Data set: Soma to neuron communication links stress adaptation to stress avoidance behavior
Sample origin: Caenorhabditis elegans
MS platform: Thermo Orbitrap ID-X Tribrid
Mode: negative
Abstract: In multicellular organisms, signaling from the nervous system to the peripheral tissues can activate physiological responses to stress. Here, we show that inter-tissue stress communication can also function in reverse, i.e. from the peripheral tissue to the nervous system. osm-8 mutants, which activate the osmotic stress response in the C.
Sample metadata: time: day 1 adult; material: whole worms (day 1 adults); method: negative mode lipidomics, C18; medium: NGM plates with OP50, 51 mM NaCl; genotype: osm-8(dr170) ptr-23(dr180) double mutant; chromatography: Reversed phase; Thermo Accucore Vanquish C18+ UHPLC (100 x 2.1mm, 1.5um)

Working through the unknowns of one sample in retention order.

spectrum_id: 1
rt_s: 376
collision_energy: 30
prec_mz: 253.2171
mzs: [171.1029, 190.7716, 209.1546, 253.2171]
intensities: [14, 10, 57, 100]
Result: C16H29O2-; most likely C16H30O2 as [M-H]-. No structure assigned. (p = 0.79) The spectrum may be mixed.
Peaks:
  253.2171 = C16H29O2- (precursor)
  209.1546 = C13H21O2- (loss of C3H8)

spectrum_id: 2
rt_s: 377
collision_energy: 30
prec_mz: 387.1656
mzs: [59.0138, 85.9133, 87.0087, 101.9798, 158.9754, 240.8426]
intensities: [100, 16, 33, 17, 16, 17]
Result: Ion formula probably C18H27O9-. (p = 0.80).
Peaks:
  87.0087 = C3H3O3-
  59.0138 = C2H3O2-

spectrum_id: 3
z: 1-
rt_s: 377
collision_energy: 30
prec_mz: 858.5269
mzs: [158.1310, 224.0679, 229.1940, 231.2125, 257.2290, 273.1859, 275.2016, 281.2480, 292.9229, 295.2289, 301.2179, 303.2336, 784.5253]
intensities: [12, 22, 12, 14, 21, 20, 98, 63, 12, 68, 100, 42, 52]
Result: Probably PC 40:9;O2, C48H78NO10P, as [M-H]-. (p = 0.85).
Peaks:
  303.2336 = C20H31O2-
  301.2179 = C20H29O2-
  281.2480 = C18H33O2-
  275.2016 = C18H27O2-
  273.1859 = C18H25O2-
  231.2125 = C17H27-

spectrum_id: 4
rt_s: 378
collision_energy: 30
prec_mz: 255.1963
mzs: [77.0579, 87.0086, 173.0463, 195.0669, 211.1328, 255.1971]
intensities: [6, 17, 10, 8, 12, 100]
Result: Ion formula C15H27O3-; adduct and structure open. The spectrum may be mixed.

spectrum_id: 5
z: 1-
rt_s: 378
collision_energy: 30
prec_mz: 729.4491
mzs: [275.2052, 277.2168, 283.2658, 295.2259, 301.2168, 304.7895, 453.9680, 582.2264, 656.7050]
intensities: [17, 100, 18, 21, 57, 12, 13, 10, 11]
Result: Ion formula probably C42H66O8P-. A better scan would help confirm this. (p = 0.72).
Peaks:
  301.2168 = C20H29O2-
  277.2168 = C18H29O2-
Ranked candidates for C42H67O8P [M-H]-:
  CCC=CCC=CCC=CCC=CCC=CCCCC(=O)OC(COC(=O)CCCCCCCC=CCC=CCC=CCC)COP(=O)(O)OC 0.26
  CCC=CCC=CCC=CCC=CCC=CCCCC(=O)OCC(COP(=O)(O)OC)OC(=O)CCCCCCCC=CCC=CCC=CCC (in silico) 0.03
  other 0.71

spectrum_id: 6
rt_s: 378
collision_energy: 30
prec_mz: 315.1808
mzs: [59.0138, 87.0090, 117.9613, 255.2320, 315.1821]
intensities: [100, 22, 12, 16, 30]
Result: Ion formula probably C16H27O6-. (p = 0.66) The spectrum may be mixed.
Peaks:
  315.1821 = C16H27O6- (precursor)
  87.0090 = C3H3O3-
  59.0138 = C2H3O2-

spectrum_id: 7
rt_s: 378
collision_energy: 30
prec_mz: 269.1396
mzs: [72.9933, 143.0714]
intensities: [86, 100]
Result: Ion formula probably C14H21O5-. A better scan would help confirm this. (p = 0.88) The spectrum may be mixed.
Peaks:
  143.0714 = C7H11O3-
  72.9933 = C2HO3-
Ranked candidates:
  Peniciisocoumarin A, CC(O)CCCC1CC2CC(O)CC(O)=C2C(=O)O1 as [M-H]- 0.05
  CC1CC2OC(=O)C(C)C2CC=C1CCO as [M+HCOO]- 0.03
  CC(C)C1CCC2(C)CC1C2(O)C(=O)C(O)C(=O)O as [M-H]- 0.03
  other 0.89

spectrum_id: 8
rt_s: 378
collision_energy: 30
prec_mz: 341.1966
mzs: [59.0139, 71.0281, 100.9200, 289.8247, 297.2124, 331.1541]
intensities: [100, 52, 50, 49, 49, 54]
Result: Ion formula probably C18H29O6-. The spectrum may be mixed.

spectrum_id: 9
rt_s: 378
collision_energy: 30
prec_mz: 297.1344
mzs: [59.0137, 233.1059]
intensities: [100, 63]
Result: Ion formula C15H21O6-; adduct and structure open. A better scan would help confirm this. (p = 0.96).
Peaks:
  59.0137 = C2H3O2-

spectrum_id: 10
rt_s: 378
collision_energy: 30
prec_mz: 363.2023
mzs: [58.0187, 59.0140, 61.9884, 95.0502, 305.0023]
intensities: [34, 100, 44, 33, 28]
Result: Ion formula probably C17H31O8-. A better scan would help confirm this. (p = 0.85).
Peaks:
  95.0502 = C6H7O-
  59.0140 = C2H3O2-

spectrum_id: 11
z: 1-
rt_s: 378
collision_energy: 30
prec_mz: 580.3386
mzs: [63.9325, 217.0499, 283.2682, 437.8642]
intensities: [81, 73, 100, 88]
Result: Ion formula probably C33H46N3O6-. A better scan would help confirm this. Much of the strong signal is not assigned to this ion.

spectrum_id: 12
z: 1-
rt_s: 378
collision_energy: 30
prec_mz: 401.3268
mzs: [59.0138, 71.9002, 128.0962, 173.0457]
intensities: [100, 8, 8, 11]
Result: Ion formula probably C23H45O5-. (p = 0.72).
Peaks:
  59.0138 = C2H3O2-

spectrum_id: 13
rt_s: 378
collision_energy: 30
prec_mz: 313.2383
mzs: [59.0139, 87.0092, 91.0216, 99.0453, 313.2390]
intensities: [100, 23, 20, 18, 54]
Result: Ion formula probably C18H33O4-. (p = 0.57) The spectrum may be mixed.
Peaks:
  313.2390 = C18H33O4- (precursor)
  99.0453 = C5H7O2-
  87.0092 = C3H3O3-
  59.0139 = C2H3O2-

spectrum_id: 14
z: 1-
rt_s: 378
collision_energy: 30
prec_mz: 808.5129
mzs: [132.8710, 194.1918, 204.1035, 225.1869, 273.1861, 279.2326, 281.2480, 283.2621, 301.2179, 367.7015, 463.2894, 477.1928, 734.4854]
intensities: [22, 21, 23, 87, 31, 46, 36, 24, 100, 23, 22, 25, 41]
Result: Ion formula probably C44H75NO10P-. Likely class: Glycerophospholipids. (p = 0.88).
Peaks:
  477.1928 = C24H32NO7P-•
  301.2179 = C20H29O2-
  281.2480 = C18H33O2-
  279.2326 = C18H31O2-
  273.1861 = C18H25O2-
  225.1869 = C14H25O2-
  204.1035 = C12H14NO2-
  194.1918 = C13H24N-

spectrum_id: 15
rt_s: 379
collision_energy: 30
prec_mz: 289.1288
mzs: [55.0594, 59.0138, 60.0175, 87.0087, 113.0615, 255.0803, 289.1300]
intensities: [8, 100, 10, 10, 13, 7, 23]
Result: Ion formula probably C13H21O7-. (p = 0.80).
Peaks:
  289.1300 = C13H21O7- (precursor)
  113.0615 = C6H9O2-
  87.0087 = C3H3O3-
  59.0138 = C2H3O2-
